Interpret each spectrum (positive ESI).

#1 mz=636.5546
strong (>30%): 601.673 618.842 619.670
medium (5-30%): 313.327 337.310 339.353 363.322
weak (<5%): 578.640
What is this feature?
Reads as inorganic or metal-containing ion. This scan alone may not settle the call. Eluted at 3658 s.

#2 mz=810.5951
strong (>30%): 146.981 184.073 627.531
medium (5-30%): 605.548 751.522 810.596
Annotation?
Likely formula C46H84NO8P ([M+H]+, ion C46H85NO8P+). Class: Glycerophospholipids. This scan alone may not settle the call. Eluted at 3650 s.
Assigned peaks: 184.073 C5H15NO4P+; 605.548 C39H73O4+; 627.531 C41H71O4+ loss of C5H14NO4P; 751.522 C43H76O8P+ loss of C3H9N; 810.596 C46H85NO8P+ (precursor)

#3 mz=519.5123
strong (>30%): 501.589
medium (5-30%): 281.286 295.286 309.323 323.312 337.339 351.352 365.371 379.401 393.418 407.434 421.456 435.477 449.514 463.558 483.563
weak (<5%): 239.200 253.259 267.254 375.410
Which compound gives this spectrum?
Best ion formula, uncertain: C35H67O2+. This scan alone may not settle the call. Much of the strong signal is not assigned to this ion. Eluted at 3666 s.

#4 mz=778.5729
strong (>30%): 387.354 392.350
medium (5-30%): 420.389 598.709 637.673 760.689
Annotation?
Ion formula C45H81NO7P+; adduct and structure open. Class: Glycerophospholipids. This scan alone may not settle the call. Eluted at 3649 s.
Assigned peaks: 392.350 C25H46NO2+

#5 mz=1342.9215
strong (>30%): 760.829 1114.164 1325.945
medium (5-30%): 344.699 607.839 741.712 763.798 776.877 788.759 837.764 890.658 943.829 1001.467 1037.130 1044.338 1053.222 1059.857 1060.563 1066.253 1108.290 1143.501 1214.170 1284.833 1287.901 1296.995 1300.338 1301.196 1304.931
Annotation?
Ion formula C84H130NO8P2+; adduct and structure open. This ion alone may not settle the call. Much of the strong signal is not assigned to this ion. Eluted at 3635 s.

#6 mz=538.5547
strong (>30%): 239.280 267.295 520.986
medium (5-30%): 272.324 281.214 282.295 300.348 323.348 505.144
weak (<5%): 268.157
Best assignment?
Ion formula C35H72NO2+; adduct and structure open. This scan alone may not settle the call. Much of the strong signal is not assigned to this ion. Eluted at 3665 s.

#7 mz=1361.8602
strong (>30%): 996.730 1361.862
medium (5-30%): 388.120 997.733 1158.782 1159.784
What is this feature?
Likely formula C68H126N2O23 ([M+Na]+, ion C68H126N2NaO23+). Eluted at 3686 s.
Assigned peaks: 1158.782 C60H113NNaO18+; 1361.862 C68H126N2NaO23+ (precursor)
Chance of each structure for C68H126N2O23 [M+Na]+: Gb4Cer d18:1/24:0, CCCCCCCCCCCCCC=CC(O)C(COC1OC(CO)C(OC2OC(CO)C(OC3OC(CO)C(O)C(OC4OC(CO)C(O)C(O)C4NC(C)=O)C3O)C(O)C2O)C(O)C1O)NC(=O)CCCCCCCCCCCCCCCCCCCCCCC (12%); something else (88%)

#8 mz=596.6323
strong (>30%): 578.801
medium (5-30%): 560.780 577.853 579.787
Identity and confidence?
Best ion formula, uncertain: C39H82NO2+. This scan alone may not settle the call. Eluted at 3688 s.

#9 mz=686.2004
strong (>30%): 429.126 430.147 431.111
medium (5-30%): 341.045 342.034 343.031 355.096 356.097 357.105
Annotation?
Reads as siloxane background ion. This scan alone may not settle the call. Eluted at 3689 s.

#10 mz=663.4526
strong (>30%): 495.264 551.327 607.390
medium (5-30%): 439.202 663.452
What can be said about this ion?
[M+H]+ of C42H63O4P; probably Tris(2,4-di-tert-butylphenyl)phosphate, CC(C)(C)c1ccc(OP(=O)(Oc2ccc(C(C)(C)C)cc2C(C)(C)C)Oc2ccc(C(C)(C)C)cc2C(C)(C)C)c(C(C)(C)C)c1 or a near isomer. Class: Organic phosphoric acids and derivatives. Eluted at 3692 s.
Assigned peaks: 439.202 C26H32O4P+; 495.264 C30H40O4P+ loss of C12H24; 551.327 C34H48O4P+ loss of C8H16; 607.390 C38H56O4P+ loss of C4H8; 663.452 C42H64O4P+ (precursor)
Chance of each structure for C42H63O4P [M+H]+: Tris(2,4-di-tert-butylphenyl)phosphate, CC(C)(C)c1ccc(OP(=O)(Oc2ccc(C(C)(C)C)cc2C(C)(C)C)Oc2ccc(C(C)(C)C)cc2C(C)(C)C)c(C(C)(C)C)c1 (40%); tris(3,5-ditert-butylphenyl) phosphate, CC(C)(C)c1cc(OP(=O)(Oc2cc(C(C)(C)C)cc(C(C)(C)C)c2)Oc2cc(C(C)(C)C)cc(C(C)(C)C)c2)cc(C(C)(C)C)c1 (4%); something else (56%)

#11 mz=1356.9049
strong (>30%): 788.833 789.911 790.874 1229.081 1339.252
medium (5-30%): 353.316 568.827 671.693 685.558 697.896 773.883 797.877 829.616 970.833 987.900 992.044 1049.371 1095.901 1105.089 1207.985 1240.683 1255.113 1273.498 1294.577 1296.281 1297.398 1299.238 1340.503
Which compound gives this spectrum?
Best ion formula, uncertain: C68H130N3O23+. This ion alone may not settle the call. Much of the strong signal is not assigned to this ion. Eluted at 3683 s.

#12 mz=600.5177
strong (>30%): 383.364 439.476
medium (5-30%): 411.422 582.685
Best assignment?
Ion formula C35H70NO6+; adduct and structure open. This scan alone may not settle the call. Much of the strong signal is not assigned to this ion. Eluted at 3643 s.

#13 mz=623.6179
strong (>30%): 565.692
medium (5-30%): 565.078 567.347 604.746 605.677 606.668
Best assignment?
Reads as inorganic or metal-containing ion. This scan alone may not settle the call. Eluted at 3663 s.

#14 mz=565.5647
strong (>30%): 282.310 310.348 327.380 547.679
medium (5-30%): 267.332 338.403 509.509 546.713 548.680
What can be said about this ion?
Ion formula C36H73N2O2+; adduct and structure open. This scan alone may not settle the call. Much of the strong signal is not assigned to this ion. Eluted at 3656 s.

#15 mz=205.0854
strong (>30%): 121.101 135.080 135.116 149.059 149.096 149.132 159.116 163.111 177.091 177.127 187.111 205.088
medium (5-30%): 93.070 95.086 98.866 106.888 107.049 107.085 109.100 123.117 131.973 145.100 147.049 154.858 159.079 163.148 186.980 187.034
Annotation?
Ion formula C12H13O3+; adduct and structure open. Eluted at 3670 s.

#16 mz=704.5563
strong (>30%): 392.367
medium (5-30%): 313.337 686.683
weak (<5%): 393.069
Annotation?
Lipid PE O-34:1 (C39H78NO7P, [M+H]+); chains and positions are not fixed. This scan alone may not settle the call. Eluted at 3677 s.

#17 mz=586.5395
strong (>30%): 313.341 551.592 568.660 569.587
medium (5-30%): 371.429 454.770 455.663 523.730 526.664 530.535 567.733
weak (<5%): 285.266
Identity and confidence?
Best ion formula, uncertain: C35H72NO5+. This scan alone may not settle the call. Much of the strong signal is not assigned to this ion. Eluted at 3697 s.

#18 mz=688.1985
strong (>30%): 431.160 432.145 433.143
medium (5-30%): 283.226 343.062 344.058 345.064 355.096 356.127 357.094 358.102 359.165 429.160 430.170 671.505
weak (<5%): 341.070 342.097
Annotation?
Ranked ion formulas (unconfirmed): C36H34NO13+, score 0.08. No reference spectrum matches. Eluted at 3694 s.

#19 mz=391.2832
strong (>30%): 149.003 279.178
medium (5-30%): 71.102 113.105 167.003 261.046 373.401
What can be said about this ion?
Best ion formula, uncertain: C24H39O4+. This scan alone may not settle the call. Much of the strong signal is not assigned to this ion. Eluted at 3640 s.

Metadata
Source: Homo sapiens
MS platform: LTQ Orbitrap Velos
Treatment: icMERS-CoV infection
Method: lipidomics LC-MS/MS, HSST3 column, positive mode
Time: 24 h
Material: primary lung fibroblasts
Project: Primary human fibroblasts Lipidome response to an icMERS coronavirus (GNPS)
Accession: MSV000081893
